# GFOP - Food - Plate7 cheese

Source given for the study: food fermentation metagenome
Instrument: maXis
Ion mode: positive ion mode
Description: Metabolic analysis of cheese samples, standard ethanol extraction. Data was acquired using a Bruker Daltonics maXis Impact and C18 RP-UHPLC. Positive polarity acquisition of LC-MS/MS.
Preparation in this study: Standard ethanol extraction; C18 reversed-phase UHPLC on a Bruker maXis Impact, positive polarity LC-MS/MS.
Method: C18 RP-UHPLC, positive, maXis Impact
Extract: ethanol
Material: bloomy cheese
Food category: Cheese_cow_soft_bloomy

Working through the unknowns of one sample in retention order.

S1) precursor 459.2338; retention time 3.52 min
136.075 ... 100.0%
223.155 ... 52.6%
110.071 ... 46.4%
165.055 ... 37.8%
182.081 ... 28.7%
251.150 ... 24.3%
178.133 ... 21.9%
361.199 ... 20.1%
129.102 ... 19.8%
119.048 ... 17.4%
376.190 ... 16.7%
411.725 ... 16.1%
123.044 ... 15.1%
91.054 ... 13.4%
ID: Fragments with one fitting formula: 110.071 C5H8N3+, 91.054 C7H7+.

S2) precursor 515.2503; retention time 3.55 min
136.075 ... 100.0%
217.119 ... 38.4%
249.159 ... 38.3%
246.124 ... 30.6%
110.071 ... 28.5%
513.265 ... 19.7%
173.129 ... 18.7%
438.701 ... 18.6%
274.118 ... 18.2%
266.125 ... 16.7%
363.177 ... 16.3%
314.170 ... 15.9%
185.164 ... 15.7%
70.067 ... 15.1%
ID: Fragments with one fitting formula: 110.071 C5H8N3+.

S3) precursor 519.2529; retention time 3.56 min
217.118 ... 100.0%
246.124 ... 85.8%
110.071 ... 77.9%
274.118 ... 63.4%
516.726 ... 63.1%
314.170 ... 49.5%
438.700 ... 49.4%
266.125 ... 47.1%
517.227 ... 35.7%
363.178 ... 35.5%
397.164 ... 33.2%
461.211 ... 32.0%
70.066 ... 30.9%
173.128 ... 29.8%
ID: Fragments with one fitting formula: 110.071 C5H8N3+, 70.066 C4H8N+.

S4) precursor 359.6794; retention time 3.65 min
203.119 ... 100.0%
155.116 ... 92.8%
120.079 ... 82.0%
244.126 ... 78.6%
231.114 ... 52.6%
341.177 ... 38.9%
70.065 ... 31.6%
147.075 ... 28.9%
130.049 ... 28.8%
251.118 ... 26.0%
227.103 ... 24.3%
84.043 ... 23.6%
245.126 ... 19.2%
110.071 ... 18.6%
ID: Fragments with one fitting formula: 110.071 C5H8N3+, 84.043 C4H6NO+, 70.065 C4H8N+.

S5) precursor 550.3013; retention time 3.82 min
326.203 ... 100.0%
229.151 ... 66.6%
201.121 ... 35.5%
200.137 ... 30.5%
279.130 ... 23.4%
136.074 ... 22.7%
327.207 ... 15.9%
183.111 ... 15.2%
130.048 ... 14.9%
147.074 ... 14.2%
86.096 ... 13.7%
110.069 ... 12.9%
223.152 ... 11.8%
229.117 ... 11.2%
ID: Fragments with one fitting formula: 86.096 C5H12N+.

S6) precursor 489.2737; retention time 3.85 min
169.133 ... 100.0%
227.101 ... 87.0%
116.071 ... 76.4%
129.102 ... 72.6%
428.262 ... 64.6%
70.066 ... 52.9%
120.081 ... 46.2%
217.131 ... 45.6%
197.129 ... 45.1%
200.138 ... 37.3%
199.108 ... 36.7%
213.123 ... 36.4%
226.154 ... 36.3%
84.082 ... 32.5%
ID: Fragments with one fitting formula: 129.102 C6H13N2O+, 120.081 C8H10N+, 116.071 C5H10NO2+, 84.082 C5H10N+.

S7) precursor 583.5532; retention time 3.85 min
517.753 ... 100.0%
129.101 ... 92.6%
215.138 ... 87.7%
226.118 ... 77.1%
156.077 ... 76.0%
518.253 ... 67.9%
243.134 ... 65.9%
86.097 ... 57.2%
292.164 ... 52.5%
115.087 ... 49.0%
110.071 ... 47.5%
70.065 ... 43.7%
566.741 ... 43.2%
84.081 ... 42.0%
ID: Fragments with one fitting formula: 115.087 C5H11N2O+, 86.097 C5H12N+, 84.081 C5H10N+, 70.065 C4H8N+.

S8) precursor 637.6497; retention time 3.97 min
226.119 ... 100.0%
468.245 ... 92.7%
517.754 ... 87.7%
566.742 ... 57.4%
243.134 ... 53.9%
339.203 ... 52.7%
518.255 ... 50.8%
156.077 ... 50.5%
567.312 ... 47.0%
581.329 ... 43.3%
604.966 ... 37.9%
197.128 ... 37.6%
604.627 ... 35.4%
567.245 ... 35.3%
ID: Unknown.

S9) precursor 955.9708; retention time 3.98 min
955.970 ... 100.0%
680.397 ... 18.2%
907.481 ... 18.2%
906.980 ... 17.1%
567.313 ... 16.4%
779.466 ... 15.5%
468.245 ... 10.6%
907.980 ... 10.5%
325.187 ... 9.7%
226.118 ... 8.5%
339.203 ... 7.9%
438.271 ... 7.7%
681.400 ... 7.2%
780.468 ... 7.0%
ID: No annotation.

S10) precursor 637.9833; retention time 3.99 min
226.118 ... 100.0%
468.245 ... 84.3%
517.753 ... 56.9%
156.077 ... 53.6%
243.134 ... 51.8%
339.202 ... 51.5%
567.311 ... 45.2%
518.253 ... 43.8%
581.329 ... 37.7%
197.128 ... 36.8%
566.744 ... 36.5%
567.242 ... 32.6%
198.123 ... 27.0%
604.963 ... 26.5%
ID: Unknown.

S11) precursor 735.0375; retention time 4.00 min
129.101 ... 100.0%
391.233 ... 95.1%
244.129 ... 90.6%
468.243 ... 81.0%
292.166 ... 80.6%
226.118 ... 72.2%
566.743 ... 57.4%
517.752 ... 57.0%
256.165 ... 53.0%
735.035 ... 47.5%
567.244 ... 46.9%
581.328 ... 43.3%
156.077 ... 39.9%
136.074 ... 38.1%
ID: Not annotated.

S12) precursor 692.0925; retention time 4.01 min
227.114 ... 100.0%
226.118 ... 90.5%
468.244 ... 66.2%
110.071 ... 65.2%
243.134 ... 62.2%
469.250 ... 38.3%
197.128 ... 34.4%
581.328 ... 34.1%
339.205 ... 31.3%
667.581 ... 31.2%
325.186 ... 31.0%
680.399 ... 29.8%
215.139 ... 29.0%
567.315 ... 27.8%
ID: Fragments with one fitting formula: 110.071 C5H8N3+.

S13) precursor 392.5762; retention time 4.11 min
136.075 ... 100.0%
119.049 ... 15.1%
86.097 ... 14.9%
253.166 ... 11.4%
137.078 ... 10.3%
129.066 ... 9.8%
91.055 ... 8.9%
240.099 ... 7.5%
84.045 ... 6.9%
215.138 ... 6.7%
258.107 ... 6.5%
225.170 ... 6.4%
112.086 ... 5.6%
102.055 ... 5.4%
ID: Fragments with one fitting formula: 129.066 C5H9N2O2+, 112.086 C5H10N3+, 102.055 C4H8NO2+, 91.055 C7H7+, 86.097 C5H12N+, 84.045 C4H6NO+.

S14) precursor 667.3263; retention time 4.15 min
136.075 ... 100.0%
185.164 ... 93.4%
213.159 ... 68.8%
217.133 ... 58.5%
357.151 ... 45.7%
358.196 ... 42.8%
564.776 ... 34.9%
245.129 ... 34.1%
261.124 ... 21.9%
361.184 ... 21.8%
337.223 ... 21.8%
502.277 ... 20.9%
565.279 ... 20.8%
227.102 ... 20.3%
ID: Not annotated.

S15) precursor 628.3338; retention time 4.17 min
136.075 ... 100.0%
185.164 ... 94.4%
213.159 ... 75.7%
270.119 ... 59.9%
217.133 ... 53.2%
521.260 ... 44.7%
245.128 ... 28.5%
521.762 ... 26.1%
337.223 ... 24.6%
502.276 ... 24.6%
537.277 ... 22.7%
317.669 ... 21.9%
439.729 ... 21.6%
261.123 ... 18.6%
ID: C32H46N5O8+; most likely C32H45N5O8 as [M+H]+. No structure assigned. Confidence 0.76.
Peak assignments: 136.075: C8H10NO+; 185.164: C10H21N2O+; 213.159: C11H21N2O2+; 217.133: C13H17N2O+; 245.128: C14H17N2O2+; 261.123: C14H17N2O3+; 502.276: C26H38N4O6+•; 521.260: C25H37N4O8+; 537.277: C25H39N5O8+•

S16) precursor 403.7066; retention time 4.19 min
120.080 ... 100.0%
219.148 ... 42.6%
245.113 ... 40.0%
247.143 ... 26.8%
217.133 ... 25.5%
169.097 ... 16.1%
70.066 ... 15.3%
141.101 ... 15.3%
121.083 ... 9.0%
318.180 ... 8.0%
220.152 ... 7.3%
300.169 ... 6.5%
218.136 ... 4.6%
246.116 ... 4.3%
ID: Fragments with one fitting formula: 120.080 C8H10N+, 70.066 C4H8N+.

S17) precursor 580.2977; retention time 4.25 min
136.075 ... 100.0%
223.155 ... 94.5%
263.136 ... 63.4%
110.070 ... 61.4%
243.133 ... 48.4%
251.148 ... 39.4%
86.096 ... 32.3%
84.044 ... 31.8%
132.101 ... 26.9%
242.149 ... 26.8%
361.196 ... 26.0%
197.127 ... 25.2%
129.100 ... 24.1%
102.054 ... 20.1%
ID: Fragments with one fitting formula: 102.054 C4H8NO2+, 86.096 C5H12N+, 84.044 C4H6NO+.

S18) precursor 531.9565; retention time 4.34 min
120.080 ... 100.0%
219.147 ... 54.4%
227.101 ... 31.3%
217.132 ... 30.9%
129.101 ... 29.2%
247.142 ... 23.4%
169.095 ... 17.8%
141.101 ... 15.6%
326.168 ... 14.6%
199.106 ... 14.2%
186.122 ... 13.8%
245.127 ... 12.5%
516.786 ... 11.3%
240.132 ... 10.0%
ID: Fragments with one fitting formula: 120.080 C8H10N+.

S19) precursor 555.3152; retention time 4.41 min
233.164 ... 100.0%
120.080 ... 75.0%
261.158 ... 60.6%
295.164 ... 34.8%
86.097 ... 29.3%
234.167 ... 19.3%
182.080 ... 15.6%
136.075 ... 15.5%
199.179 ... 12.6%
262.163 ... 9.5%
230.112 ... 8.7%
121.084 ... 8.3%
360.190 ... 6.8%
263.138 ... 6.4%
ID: Fragments with one fitting formula: 120.080 C8H10N+, 86.097 C5H12N+.

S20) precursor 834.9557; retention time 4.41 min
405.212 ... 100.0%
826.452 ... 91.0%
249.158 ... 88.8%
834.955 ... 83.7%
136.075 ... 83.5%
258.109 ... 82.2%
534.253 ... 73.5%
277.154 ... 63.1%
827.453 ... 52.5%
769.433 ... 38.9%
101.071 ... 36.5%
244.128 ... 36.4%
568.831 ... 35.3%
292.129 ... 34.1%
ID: Fragments with one fitting formula: 101.071 C4H9N2O+.

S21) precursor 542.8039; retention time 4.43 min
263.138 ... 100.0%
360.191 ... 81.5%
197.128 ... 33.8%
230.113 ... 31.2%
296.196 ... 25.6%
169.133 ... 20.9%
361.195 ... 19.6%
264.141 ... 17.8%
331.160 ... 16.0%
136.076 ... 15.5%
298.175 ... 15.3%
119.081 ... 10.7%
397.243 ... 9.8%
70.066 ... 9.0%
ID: Fragments with one fitting formula: 136.076 C8H10NO+, 119.081 C4H11N2O2+, 70.066 C4H8N+.

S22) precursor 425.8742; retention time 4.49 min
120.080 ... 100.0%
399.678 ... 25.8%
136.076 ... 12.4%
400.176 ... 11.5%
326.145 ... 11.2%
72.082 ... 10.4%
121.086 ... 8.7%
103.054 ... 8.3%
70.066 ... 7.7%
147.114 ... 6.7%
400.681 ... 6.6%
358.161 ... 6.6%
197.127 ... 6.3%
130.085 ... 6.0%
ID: Fragments with one fitting formula: 136.076 C8H10NO+, 120.080 C8H10N+, 103.054 C8H7+.

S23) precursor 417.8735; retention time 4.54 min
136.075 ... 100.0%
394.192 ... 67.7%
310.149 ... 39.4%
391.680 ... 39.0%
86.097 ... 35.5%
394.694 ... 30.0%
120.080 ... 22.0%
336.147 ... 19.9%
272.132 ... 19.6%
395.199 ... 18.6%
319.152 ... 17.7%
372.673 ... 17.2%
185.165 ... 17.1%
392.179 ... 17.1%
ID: Fragments with one fitting formula: 120.080 C8H10N+, 86.097 C5H12N+.

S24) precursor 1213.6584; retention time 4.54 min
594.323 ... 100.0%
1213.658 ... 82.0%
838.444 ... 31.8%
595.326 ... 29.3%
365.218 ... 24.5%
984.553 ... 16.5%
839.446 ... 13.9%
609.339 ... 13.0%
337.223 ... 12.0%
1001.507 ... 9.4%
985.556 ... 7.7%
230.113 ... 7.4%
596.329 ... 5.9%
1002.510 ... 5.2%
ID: Ion formula probably C61H89N12O14+.

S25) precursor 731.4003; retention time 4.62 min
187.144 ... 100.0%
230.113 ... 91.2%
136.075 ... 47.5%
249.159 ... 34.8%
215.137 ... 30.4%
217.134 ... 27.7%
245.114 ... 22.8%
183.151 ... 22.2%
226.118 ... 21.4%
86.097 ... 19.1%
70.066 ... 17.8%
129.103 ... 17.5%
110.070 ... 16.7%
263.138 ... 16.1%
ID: Fragments with one fitting formula: 129.103 C6H13N2O+, 86.097 C5H12N+, 70.066 C4H8N+.

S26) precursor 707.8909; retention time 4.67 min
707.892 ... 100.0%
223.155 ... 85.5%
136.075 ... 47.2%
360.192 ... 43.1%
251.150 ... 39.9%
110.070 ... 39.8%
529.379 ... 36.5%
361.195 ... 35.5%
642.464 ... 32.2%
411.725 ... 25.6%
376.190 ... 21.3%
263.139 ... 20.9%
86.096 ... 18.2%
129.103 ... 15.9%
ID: Fragments with one fitting formula: 129.103 C6H13N2O+, 110.070 C5H8N3+, 86.096 C5H12N+.

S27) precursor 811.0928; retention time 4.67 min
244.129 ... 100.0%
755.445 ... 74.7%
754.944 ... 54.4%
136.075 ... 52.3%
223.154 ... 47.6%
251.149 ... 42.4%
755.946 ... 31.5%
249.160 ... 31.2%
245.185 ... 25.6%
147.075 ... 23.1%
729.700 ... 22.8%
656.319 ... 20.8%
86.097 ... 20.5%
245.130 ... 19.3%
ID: Fragments with one fitting formula: 86.097 C5H12N+.

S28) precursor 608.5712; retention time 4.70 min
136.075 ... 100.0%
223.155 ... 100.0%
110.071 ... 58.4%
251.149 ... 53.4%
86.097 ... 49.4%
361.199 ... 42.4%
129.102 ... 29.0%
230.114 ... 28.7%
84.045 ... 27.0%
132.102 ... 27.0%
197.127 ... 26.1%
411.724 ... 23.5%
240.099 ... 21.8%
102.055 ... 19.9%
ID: Fragments with one fitting formula: 132.102 C6H14NO2+, 129.102 C6H13N2O+, 110.071 C5H8N3+, 102.055 C4H8NO2+, 86.097 C5H12N+, 84.045 C4H6NO+.

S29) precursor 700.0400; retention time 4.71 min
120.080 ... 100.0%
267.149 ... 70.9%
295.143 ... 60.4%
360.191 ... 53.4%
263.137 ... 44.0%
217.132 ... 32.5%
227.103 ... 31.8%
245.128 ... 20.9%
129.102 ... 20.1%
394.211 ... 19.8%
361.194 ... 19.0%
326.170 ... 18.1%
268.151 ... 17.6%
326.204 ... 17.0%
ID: Fragments with one fitting formula: 120.080 C8H10N+.
